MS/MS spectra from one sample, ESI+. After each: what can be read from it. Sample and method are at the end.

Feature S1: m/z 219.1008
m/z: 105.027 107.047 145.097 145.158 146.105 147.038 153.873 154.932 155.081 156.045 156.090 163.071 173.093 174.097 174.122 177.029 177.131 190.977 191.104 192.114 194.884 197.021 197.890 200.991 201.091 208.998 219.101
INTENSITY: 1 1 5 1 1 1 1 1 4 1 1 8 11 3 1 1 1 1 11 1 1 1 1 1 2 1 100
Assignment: The ion is C13H15O3+. A better scan would help confirm this. Retention time: 3.1 min.

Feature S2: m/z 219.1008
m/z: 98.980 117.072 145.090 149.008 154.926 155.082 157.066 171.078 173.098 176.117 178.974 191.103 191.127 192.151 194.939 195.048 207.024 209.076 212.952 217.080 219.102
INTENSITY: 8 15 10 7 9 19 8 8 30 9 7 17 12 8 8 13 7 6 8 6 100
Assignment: The ion is C13H15O3+. A better scan would help confirm this. Retention time: 3.1 min.

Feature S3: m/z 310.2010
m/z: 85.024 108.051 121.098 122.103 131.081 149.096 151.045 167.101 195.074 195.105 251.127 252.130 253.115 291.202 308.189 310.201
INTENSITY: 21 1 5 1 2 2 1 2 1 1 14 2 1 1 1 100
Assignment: The ion is C17H28NO4+. Retention time: 3.1 min.

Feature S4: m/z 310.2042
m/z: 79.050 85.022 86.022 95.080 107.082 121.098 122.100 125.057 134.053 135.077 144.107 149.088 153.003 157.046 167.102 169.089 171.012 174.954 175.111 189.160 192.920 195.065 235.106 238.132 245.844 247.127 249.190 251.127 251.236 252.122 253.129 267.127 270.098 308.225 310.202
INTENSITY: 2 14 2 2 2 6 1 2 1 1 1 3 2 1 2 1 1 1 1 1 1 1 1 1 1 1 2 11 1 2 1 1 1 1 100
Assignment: The ion is C17H28NO4+. A better scan would help confirm this. Retention time: 3.1 min.

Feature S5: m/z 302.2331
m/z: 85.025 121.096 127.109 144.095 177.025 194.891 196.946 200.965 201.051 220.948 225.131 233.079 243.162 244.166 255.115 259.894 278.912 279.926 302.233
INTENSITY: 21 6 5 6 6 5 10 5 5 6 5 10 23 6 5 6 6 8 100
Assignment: Best ion formula, uncertain: C16H32NO4+. Retention time: 3.2 min.

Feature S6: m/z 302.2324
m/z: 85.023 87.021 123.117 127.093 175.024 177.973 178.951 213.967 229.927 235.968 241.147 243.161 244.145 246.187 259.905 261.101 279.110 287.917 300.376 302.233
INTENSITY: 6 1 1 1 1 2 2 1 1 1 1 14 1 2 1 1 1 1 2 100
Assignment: The ion is C16H32NO4+. A better scan would help confirm this. Retention time: 3.2 min.

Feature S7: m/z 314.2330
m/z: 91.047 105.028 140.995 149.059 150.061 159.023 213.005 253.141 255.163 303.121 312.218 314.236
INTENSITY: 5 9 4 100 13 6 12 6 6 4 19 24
assignment: - - - [C9H9O2+ (loss of C8H23NO2)] - - - - - - - -
Assignment: The ion is C17H32NO4+. Likely class: Fatty Acyls. A better scan would help confirm this. (p = 0.94). Retention time: 3.3 min.

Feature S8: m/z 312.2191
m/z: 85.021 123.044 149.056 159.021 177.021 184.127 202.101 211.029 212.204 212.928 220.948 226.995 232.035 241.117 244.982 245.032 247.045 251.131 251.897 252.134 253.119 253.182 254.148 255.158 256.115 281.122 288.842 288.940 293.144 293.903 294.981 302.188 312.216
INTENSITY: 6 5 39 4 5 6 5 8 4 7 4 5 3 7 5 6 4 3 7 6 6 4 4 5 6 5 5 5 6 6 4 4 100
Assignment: Best ion formula, uncertain: C17H30NO4+. A better scan would help confirm this. Retention time: 3.3 min.

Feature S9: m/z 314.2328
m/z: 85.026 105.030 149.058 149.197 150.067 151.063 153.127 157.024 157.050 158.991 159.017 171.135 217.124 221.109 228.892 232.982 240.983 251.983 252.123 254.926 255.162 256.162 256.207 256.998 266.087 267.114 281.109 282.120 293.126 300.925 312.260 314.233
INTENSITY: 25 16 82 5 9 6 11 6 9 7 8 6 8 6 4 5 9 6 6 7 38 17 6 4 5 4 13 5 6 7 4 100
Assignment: The ion is C17H32NO4+. Retention time: 3.3 min.

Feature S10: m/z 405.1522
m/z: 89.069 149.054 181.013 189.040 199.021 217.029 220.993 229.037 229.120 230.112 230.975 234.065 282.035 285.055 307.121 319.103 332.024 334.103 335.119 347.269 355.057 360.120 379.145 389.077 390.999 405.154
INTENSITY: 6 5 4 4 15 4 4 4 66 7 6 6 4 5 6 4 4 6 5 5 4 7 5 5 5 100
assignment: - - [C8H5O5+] [C7H9O6+] - - - - - - - - - [C10H14NaO8+ (loss of C9H12)] - - - - - - - - - - - [precursor]
Assignment: Best ion formula, uncertain: C19H26NaO8+. A better scan would help confirm this. (p = 0.78). Retention time: 3.5 min.

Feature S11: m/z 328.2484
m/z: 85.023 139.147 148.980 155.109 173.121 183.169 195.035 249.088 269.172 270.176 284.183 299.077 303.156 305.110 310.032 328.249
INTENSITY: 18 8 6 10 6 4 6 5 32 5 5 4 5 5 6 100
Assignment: Best ion formula, uncertain: C18H34NO4+. A better scan would help confirm this. Retention time: 3.5 min.

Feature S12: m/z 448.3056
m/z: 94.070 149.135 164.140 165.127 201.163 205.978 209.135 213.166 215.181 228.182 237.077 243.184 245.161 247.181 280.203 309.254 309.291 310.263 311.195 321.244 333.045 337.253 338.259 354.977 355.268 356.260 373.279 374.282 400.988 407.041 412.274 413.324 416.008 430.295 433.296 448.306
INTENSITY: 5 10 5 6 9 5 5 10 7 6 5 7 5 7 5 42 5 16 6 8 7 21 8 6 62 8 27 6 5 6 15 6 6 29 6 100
assignment: - - - [C11H17O+] [C15H21+] - - - [C16H23+] - [C12H13O5+] - - - - [C23H33+ (loss of C3H9NO5)] - - - - - [C24H33O+ (loss of C2H9NO4)] - - - [C23H34NO2+ (loss of C3H8O3)] - - - - - - - [C26H40NO4+ (loss of H2O)] - [precursor]
Assignment: Best ion formula, uncertain: C26H42NO5+. Likely class: Steroids and steroid derivatives. (p = 0.82). Retention time: 3.6 min.

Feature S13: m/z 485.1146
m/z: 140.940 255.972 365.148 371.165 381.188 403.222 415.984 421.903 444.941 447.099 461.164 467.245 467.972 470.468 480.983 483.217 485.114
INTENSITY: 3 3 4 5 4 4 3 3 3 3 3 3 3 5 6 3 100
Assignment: Best ion formula, uncertain: C23H21F3N2NaO3S+. This ion alone may not settle the call. Retention time: 5.1 min.

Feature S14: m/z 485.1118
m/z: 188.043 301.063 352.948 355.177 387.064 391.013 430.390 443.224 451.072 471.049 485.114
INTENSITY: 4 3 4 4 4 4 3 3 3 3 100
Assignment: Best ion formula, uncertain: C23H21F3N2NaO3S+. This ion alone may not settle the call. Retention time: 5.1 min.

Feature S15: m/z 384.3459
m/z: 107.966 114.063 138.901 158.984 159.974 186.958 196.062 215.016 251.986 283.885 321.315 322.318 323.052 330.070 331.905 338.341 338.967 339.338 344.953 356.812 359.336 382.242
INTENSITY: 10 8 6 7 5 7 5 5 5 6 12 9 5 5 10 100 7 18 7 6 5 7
assignment: - - - - - - - - - - [C22H41O+ (loss of CH5NO2)] - - - - [C22H44NO+ (loss of CH2O2)] - - - - - -
Assignment: Best ion formula, uncertain: C23H46NO3+. (p = 0.77). Retention time: 5.5 min.

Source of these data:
Organism or sample type: Homo sapiens
Mass spectrometer: maXis
Clinical group: healthy
Material: urine
Title: DrugMetabolism
